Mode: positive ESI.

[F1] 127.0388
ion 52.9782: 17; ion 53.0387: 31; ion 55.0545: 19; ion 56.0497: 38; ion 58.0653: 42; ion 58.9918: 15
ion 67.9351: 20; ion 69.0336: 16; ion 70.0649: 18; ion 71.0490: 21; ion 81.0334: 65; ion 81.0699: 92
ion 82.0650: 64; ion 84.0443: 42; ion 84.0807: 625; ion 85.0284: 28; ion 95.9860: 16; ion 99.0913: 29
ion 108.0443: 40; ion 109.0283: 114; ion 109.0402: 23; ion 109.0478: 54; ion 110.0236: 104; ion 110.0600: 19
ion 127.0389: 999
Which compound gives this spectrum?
Neutral losses: H2O to 109.0283, CH2O2 to 81.0334. Small ions: 109.0283 C6H5O2+, 81.0334 C5H5O+. No confident formula. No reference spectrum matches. Observed at 1.4 min.

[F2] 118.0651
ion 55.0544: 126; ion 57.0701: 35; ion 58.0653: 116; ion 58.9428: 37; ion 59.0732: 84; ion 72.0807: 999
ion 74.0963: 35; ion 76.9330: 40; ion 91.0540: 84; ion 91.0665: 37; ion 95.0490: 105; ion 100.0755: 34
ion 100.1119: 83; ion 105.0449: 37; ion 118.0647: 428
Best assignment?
Ion formula C8H8N+; adduct and structure open. Observed at 1.4 min.

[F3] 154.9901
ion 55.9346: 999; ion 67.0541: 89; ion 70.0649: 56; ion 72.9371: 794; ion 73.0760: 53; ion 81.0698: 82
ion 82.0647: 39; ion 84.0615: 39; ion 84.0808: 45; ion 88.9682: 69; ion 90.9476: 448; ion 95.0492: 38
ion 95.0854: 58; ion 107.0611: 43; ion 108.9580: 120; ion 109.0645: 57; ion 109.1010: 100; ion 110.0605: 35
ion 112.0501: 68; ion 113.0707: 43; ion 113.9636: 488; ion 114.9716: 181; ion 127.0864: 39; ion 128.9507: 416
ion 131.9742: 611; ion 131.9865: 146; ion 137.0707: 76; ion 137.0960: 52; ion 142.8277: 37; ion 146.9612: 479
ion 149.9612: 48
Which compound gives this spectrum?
Reads as inorganic or metal-containing ion. Confidence 0.80. Observed at 1.5 min.

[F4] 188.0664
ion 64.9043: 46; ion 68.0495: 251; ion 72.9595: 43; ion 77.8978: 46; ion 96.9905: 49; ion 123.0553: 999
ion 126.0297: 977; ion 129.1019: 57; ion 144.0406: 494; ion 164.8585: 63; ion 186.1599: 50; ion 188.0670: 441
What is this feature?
Ion formula C6H10N3O4+; adduct and structure open. Class: Azoles. Confidence 1.00. Observed at 1.5 min.
Fragment ions: 188.0670: C6H10N3O4+ precursor; 144.0406: C4H6N3O3+ (C2H4O lost); 126.0297: C4H4N3O2+ (C2H6O2 lost); 68.0495: C4H6N+

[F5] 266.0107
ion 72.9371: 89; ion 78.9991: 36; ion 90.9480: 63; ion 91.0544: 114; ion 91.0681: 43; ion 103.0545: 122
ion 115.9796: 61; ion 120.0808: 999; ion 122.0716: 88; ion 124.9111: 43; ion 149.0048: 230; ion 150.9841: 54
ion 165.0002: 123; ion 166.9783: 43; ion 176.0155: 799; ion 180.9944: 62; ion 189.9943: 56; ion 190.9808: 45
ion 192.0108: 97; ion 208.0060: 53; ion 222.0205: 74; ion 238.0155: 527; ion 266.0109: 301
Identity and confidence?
Probably not a sample metabolite as such: iron adduct ion, FeC10H12NO4+. Confidence 0.74. Observed at 1.6 min.

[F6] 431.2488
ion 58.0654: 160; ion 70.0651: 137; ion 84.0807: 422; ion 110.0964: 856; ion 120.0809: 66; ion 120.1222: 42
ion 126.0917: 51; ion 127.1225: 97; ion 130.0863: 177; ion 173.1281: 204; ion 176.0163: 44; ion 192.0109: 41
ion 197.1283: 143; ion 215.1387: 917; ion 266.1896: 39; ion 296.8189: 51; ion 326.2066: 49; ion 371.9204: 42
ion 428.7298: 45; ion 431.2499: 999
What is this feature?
Small ions: 173.1281 C8H17N2O2+, 130.0863 C6H12NO2+, 127.1225 C7H15N2+, 126.0917 C7H12NO+, 120.0809 C8H10N+, 110.0964 C7H12N+, 84.0807 C5H10N+, 70.0651 C4H8N+, 58.0654 C3H8N+. Often a marker: 84.0807 (lysine or pipecolate immonium); isomers are possible. No confident formula. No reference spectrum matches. Observed at 1.6 min.

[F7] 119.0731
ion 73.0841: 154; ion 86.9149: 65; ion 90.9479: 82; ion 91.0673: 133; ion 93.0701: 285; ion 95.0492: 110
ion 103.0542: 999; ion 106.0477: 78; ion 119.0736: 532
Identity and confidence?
Small ions: 103.0542 C8H7+. No confident formula. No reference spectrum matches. Observed at 1.6 min.

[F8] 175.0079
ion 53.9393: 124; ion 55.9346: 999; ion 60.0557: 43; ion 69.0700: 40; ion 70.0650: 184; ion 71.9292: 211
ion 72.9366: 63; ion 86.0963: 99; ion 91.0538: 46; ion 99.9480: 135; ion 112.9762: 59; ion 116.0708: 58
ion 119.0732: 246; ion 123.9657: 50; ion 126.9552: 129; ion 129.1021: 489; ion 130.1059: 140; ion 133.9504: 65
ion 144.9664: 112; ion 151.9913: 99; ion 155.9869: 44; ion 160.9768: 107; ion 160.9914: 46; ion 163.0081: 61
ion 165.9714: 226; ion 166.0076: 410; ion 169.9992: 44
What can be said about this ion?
Probably not a sample metabolite as such: iron adduct ion, FeC8H9N+. Confidence 0.96. Observed at 1.6 min.

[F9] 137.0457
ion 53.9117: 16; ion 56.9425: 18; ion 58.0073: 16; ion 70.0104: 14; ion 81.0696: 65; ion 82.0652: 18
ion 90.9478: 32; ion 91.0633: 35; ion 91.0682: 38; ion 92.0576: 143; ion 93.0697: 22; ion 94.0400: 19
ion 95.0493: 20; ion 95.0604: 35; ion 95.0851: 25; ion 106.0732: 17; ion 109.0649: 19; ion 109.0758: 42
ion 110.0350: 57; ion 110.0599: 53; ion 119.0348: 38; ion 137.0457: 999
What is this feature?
Ion formula C5H5N4O+; adduct and structure open. Observed at 1.7 min.

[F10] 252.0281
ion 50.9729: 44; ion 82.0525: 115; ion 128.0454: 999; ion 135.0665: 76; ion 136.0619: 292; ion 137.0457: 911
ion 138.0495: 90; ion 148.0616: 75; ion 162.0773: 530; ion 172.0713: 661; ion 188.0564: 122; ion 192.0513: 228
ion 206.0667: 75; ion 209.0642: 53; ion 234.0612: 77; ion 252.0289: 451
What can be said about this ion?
Ion formula C6H10N3O6S+; adduct and structure open. This scan alone may not settle the call. Observed at 1.7 min.

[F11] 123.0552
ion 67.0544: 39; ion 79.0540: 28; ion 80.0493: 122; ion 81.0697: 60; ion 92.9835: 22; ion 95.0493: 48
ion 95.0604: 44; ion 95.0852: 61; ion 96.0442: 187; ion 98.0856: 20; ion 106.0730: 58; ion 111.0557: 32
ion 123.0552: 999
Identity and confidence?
Likely Nicotinamide, NC(=O)c1cccnc1 (C6H6N2O, [M+H]+). Class: Pyridines and derivatives. Confidence 0.89. Observed at 1.7 min.
Structure candidates for C6H6N2O [M+H]+, most likely first: 89% Nicotinamide, NC(=O)c1cccnc1; 11% something else
Fragment ions: 123.0552: C6H7N2O+ precursor; 96.0442: C5H6NO+ (HCN lost); 95.0604: C5H7N2+ (CO lost); 80.0493: C5H6N+ (HNCO lost); 67.0544: C5H7+ (CN2O lost)

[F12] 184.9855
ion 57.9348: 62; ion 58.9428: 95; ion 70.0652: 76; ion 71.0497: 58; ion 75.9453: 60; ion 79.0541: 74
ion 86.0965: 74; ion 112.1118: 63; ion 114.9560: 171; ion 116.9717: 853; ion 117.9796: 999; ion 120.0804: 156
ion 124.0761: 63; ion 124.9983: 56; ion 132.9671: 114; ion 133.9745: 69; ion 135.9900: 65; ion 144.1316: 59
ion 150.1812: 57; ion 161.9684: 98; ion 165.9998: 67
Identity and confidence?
Reads as inorganic or metal-containing ion. Confidence 0.80. Observed at 1.7 min.

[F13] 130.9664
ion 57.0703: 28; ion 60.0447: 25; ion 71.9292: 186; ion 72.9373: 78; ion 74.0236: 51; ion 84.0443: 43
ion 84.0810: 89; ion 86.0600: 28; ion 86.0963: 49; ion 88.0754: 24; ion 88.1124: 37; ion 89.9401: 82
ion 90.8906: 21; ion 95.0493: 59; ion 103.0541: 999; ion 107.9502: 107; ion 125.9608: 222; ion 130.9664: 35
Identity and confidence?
Probably not a sample metabolite as such: iron adduct ion, FeC2H5NO2+. Confidence 0.97. Observed at 1.7 min.

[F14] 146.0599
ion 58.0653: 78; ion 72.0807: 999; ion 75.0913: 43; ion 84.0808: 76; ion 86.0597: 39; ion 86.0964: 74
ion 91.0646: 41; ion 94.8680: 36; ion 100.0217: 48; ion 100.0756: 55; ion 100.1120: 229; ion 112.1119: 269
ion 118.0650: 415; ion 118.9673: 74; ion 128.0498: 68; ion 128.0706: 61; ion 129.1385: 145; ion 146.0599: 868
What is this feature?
Ion formula probably C9H8NO+. Much of the strong signal is not assigned to this ion. Observed at 1.7 min.

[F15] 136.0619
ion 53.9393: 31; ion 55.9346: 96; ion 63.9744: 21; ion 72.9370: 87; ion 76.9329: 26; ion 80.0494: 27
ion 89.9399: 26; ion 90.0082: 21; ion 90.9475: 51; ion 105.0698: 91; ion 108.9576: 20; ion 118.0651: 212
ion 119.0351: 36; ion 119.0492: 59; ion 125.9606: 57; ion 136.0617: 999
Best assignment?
Ion formula probably C5H6N5+. Observed at 1.8 min.

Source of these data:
Species: Mus musculus
Instrument: Q Exactive
Preparation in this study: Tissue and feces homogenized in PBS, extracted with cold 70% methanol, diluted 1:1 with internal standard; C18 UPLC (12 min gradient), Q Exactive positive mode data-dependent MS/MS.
Extract: 70% methanol
Material: ileum
Study: BAAT knockout mouse metabolome
